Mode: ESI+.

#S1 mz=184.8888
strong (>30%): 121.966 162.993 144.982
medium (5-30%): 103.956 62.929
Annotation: Reads as inorganic or metal-containing ion. (p = 0.80). Retention time: 7.7 min.

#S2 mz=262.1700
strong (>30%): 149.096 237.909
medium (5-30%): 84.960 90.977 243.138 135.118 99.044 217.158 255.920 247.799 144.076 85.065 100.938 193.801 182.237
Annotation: Not annotated. Retention time: 8.2 min.

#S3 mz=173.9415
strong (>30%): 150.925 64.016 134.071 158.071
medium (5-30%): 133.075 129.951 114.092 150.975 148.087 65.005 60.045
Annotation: Neutral losses: CO2 to 129.951. Retention time: 7.4 min.

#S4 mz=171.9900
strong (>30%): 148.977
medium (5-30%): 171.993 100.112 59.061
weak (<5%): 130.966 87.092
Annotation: Reads as inorganic or metal-containing ion. (p = 0.80). Retention time: 7.7 min.

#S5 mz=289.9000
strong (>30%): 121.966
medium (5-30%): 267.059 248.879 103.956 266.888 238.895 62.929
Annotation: Reads as inorganic or metal-containing ion. (p = 0.80). Retention time: 7.3 min.

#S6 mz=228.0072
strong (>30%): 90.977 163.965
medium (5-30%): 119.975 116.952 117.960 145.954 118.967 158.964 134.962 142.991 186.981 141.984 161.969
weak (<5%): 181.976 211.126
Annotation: Reads as inorganic or metal-containing ion. (p = 0.80). Retention time: 7.6 min.

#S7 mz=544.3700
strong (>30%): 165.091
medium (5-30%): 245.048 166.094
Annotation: Tentative composition C29H54NO6S+. (p = 0.59). Retention time: 6.2 min.
Assigned peaks: 165.091 C10H13O2+; 245.048 C10H13O5S+

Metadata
Source: Rattus norvegicus
MS platform: Q Exactive
Material: feces
Dataset: ONR RatStudy
MassIVE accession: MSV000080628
